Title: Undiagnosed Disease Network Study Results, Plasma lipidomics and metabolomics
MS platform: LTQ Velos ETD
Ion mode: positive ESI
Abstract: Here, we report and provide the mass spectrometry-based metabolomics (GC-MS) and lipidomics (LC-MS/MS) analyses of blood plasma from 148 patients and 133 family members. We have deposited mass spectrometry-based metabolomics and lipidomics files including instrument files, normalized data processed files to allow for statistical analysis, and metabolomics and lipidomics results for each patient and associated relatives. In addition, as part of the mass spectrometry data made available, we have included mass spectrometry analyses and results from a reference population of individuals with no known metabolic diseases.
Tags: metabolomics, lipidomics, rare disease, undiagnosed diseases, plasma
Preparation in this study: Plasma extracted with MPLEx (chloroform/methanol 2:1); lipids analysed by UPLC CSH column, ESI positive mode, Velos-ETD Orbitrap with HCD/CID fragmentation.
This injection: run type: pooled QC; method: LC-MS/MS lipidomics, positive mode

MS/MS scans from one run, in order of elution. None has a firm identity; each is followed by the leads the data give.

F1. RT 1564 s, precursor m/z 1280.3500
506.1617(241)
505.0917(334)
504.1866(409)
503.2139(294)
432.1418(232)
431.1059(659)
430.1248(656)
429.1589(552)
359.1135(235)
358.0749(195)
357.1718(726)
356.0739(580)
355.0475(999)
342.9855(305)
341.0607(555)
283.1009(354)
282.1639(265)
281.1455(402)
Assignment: Likely siloxane background ion. This scan alone may not settle the call.

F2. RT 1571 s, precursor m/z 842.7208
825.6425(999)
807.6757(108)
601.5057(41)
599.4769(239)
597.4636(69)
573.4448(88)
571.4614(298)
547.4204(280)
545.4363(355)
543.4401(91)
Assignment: Ion formula probably C53H96NO6+. Some main peaks are unassigned, so the spectrum may be mixed.

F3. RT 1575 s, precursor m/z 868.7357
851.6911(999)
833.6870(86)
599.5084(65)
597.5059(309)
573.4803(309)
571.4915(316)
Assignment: The ion is C55H98NO6+. Some main peaks are unassigned, so the spectrum may be mixed.

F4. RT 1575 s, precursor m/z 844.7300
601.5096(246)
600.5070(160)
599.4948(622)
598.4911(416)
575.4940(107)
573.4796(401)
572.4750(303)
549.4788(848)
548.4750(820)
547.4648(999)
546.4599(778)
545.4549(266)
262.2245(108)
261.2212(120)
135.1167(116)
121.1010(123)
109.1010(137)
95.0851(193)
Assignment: Ion formula probably C53H96NO6+. What was isolated is the M+2 isotope of that ion.

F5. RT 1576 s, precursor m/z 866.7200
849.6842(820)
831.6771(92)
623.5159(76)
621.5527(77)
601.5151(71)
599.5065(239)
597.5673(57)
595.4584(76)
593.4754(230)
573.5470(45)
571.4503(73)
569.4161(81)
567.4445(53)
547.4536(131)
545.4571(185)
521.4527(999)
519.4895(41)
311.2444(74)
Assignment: The ion is C55H96NO6+.

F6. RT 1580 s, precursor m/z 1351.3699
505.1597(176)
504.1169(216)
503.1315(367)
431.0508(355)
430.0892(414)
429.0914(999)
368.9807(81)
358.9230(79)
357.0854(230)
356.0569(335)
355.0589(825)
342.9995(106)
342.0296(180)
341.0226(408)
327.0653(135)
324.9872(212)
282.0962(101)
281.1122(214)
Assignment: Likely siloxane background ion. This scan alone may not settle the call.

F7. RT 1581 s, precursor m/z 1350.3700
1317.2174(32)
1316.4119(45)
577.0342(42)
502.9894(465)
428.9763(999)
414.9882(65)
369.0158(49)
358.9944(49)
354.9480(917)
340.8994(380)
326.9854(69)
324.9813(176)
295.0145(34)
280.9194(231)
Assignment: Likely siloxane background ion. This scan alone may not settle the call.

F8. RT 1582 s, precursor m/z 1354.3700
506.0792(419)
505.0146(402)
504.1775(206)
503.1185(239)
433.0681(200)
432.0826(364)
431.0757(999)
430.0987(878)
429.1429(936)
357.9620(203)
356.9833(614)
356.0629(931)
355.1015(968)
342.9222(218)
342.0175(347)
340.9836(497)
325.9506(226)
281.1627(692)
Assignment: Likely siloxane background ion. This scan alone may not settle the call.

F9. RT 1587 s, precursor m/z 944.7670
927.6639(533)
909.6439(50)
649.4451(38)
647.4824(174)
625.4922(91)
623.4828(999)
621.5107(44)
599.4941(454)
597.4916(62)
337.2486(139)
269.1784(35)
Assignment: The ion is C61H102NO6+. Some main peaks are unassigned, so the spectrum may be mixed.

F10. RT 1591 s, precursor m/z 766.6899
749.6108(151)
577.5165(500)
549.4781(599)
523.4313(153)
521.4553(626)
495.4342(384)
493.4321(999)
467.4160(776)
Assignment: The ion is C47H92NO6+. This scan alone may not settle the call.

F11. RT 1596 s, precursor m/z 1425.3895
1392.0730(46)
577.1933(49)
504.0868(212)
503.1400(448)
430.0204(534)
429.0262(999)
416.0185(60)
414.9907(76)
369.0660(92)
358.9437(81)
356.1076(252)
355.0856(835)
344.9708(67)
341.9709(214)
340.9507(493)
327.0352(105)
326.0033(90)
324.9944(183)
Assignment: Likely siloxane background ion. This scan alone may not settle the call.

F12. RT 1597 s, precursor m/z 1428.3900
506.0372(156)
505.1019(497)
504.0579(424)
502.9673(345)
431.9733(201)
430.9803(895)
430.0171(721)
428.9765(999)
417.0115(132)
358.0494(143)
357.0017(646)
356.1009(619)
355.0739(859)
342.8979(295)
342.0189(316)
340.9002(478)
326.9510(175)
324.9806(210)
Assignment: Likely siloxane background ion. This scan alone may not settle the call.

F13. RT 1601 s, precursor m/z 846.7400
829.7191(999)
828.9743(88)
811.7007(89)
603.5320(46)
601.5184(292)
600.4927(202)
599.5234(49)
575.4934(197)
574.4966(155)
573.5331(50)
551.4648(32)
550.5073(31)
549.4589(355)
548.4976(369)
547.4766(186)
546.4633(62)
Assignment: Ion formula probably C53H98NO6+. What was isolated is the M+2 isotope of that ion.

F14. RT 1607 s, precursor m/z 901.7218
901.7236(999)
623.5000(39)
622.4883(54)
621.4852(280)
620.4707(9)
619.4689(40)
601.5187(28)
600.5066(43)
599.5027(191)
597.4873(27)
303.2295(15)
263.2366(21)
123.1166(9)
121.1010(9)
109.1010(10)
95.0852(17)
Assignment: Ion formula probably C57H98NaO6+.
Annotated peaks: 95.0852 C7H11+; 263.2366 C18H31O+; 303.2295 C18H32NaO2+; 597.4873 C39H65O4+; 599.5027 C39H67O4+; 601.5187 C39H69O4+; 901.7236 C57H98NaO6+ precursor

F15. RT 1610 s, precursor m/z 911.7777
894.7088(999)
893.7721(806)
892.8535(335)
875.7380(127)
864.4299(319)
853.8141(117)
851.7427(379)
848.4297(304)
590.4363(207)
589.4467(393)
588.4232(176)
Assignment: Ion formula probably C57H103N2O6+. Another ion of the same compound would help confirm this.

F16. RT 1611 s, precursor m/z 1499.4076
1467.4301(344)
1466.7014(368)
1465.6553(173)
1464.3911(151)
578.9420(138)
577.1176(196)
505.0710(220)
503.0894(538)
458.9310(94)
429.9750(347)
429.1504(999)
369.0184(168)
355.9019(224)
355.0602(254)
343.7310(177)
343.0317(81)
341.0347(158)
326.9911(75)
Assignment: Likely siloxane background ion. This scan alone may not settle the call.

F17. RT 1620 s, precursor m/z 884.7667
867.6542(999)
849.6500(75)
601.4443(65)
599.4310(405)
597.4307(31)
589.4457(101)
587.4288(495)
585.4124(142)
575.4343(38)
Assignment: The ion is C56H102NO6+. This scan alone may not settle the call. Some main peaks are unassigned, so the spectrum may be mixed.

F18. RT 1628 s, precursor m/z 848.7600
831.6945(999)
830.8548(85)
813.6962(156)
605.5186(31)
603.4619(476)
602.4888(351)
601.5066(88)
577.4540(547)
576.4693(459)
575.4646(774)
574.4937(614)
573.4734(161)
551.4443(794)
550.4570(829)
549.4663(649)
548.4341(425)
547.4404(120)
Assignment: The ion is C53H100NO6+. What was isolated is the M+2 isotope of that ion.

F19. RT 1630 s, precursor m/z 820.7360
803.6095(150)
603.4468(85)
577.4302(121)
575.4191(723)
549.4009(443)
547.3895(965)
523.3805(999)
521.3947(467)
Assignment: The ion is C51H98NO6+. This scan alone may not settle the call. Some main peaks are unassigned, so the spectrum may be mixed.

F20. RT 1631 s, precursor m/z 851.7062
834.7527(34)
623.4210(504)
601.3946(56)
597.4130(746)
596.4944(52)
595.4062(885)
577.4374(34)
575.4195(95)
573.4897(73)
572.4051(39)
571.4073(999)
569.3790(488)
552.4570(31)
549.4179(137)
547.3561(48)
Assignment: Ion formula probably C53H96NaO6+. This scan alone may not settle the call.

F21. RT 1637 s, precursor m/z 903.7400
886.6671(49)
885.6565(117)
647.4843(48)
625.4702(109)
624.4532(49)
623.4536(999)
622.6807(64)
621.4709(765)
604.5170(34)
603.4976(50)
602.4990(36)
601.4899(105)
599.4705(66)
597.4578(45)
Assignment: The ion is C57H100NaO6+. This scan alone may not settle the call. Some main peaks are unassigned, so the spectrum may be mixed.

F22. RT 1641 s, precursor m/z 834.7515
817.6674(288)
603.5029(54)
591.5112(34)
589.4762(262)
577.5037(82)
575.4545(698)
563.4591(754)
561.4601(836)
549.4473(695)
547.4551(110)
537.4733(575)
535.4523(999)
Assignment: Ion formula probably C52H100NO6+. Some main peaks are unassigned, so the spectrum may be mixed.

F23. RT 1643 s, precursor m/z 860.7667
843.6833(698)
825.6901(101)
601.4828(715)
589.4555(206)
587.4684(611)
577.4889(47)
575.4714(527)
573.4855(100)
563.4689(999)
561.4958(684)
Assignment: Ion formula probably C54H102NO6+. Some main peaks are unassigned, so the spectrum may be mixed.

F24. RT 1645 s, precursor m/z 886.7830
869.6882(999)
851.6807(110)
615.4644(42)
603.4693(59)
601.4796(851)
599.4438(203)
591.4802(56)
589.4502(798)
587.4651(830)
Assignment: Ion formula probably C56H104NO6+.

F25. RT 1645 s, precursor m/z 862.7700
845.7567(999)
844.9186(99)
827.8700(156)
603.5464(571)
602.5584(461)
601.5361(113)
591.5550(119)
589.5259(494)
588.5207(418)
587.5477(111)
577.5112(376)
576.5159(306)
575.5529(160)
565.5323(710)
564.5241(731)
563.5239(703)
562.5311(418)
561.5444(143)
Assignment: Ion formula probably C54H102NO6+. What was isolated is the M+2 isotope of that ion.
